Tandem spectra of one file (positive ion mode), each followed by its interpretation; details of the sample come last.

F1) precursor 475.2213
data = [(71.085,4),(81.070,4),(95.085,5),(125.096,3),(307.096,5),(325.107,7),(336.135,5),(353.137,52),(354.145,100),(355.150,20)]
Ion C28H31N2O5+, likely [M+H]+ of C28H30N2O5; structure open. This scan alone may not settle the call. tR 6.2 min.

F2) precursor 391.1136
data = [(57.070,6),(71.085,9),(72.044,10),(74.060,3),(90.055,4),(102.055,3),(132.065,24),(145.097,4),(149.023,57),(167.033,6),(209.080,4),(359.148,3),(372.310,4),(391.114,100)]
Tentatively curcumin, COc1cc(C=CC(=O)CC(=O)C=Cc2ccc(O)c(OC)c2)ccc1O (C21H20O6, [M+Na]+). tR 6.2 min.
Structure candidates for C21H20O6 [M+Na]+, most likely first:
  curcumin, COc1cc(C=CC(=O)CC(=O)C=Cc2ccc(O)c(OC)c2)ccc1O 61%
  not listed 39%

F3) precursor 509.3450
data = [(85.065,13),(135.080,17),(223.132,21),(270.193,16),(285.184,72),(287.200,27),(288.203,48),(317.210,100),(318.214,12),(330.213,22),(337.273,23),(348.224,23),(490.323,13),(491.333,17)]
Losses from the precursor: H2O to 491.333. Low-mass fragments fit 135.080 C9H11O+, 85.065 C5H9O+. tR 6.2 min.

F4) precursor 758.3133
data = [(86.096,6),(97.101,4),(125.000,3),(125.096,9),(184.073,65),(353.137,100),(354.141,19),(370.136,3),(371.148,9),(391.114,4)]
Low-mass fragments fit 125.096 C8H13O+, 86.096 C5H12N+. tR 6.3 min.

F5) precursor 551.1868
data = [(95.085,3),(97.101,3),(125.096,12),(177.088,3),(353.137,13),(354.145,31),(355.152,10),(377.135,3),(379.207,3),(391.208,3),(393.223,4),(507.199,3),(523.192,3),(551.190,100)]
Fragment formulas: 355.152 C21H23O5+, 353.137 C21H21O5+, 125.096 C8H13O+. Best ion formula, uncertain: C28H32NaO10+. tR 6.3 min.

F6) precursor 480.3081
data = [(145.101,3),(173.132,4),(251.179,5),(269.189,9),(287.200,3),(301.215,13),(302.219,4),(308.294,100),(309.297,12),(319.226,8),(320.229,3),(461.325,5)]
Main product ions: 319.226 C20H31O3+, 308.294 C20H38NO+, 301.215 C20H29O2+, 251.179 C19H23+. Best ion formula, uncertain: C23H47NO7P+. Likely class: Glycerophospholipids. tR 6.3 min.
Structure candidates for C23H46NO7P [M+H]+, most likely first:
  GP-NAE 18:1, CCCCCCCCC=CCCCCCCCC(=O)NCCOP(=O)(O)OCC(O)CO 52%
  not listed 48%

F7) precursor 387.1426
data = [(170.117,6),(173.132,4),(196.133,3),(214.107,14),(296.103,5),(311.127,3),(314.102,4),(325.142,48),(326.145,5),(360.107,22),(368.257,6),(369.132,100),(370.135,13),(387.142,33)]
Assigned ions: 369.132 C21H21O6+, 325.142 C20H21O4+. Best ion formula, uncertain: C21H23O7+. tR 6.4 min.

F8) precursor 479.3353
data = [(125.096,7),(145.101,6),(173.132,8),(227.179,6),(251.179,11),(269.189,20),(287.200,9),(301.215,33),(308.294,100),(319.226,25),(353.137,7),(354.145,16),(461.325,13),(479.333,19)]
Peaks explained: 461.325 C28H45O5+, 319.226 C20H31O3+, 301.215 C20H29O2+, 287.200 C19H27O2+, 251.179 C19H23+, 173.132 C13H17+. Ion C28H47O6+, likely [M+H]+ of C28H46O6; structure open. tR 6.4 min.

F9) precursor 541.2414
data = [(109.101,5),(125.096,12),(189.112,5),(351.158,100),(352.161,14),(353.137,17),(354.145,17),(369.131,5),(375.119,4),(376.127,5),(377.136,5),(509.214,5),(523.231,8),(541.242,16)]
Low-mass fragments fit 125.096 C8H13O+, 109.101 C8H13+. tR 6.5 min.

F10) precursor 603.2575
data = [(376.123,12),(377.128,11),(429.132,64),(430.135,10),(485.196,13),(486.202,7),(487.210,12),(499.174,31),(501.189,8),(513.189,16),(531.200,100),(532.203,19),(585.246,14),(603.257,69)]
Losses from the precursor: H2O to 585.246. tR 6.5 min.

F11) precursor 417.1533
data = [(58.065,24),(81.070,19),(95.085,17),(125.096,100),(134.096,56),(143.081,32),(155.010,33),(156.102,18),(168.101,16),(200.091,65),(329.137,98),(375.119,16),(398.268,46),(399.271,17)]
Low-mass fragments fit 156.102 C8H14NO2+, 143.081 C6H11N2O2+, 134.096 C9H12N+, 125.096 C8H13O+, 95.085 C7H11+, 81.070 C6H9+, 58.065 C3H8N+. tR 6.6 min.

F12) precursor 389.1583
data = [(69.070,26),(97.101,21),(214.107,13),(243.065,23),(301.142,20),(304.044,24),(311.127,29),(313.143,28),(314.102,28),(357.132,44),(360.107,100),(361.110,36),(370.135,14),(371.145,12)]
Assigned ions: 357.132 C20H21O6+, 313.143 C19H21O4+, 311.127 C19H19O4+, 69.070 C5H9+. Ion C21H25O7+, likely [M+H]+ of C21H24O7; structure open. tR 6.7 min.
Structure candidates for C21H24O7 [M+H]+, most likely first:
  11,12-Epoxypukalide, C=C(C)C1CCC23OC2C(CC2(C)OC2c2cc(C(=O)OC)c(o2)C1)OC3=O 5%
  C=C(C)C1CC2=C(C(=O)OC)C3OC(C)(CC3=O)CC3C=C(C(=O)O3)C(C1)O2 5%
  pambanolide A, C=C(C)C1CC=C2C(=O)OC3CC4(C)OC5=C(C(=O)OC)C(O)(C1)OC5C4C23 5%
  not listed 85%

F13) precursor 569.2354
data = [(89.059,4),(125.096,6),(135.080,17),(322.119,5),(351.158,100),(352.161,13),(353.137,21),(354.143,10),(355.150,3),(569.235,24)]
Tentative formulas, best first: C30H34N4NaO6+, score 0.11. Low-mass fragments fit 135.080 C9H11O+, 125.096 C8H13O+. tR 6.8 min.

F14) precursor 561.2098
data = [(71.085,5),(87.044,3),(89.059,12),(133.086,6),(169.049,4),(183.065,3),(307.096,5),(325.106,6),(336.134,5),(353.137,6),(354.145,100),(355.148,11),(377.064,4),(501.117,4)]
Low-mass fragments fit 133.086 C6H13O3+, 89.059 C4H9O2+, 71.085 C5H11+. tR 6.9 min.

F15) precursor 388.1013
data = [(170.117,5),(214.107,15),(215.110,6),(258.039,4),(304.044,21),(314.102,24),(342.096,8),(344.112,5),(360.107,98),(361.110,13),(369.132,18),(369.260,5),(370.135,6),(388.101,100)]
Tentative formulas, best first: C19H18NO8+, score 0.87. If C19H18NO8+: assigned ions: 360.107 C18H18NO7+, 344.112 C18H18NO6+, 342.096 C18H16NO6+, 314.102 C17H16NO5+, 304.044 C14H10NO7+. Losses from the precursor: CO to 360.107, C2H2O3 to 314.102. tR 6.9 min.

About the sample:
Source: Alternaria
Instrument: Q Exactive
This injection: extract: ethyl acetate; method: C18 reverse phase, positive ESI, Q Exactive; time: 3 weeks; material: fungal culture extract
Dataset: Chemical and Genetic Fungal Diversity
Keywords: LCMS, ALTERNARIA
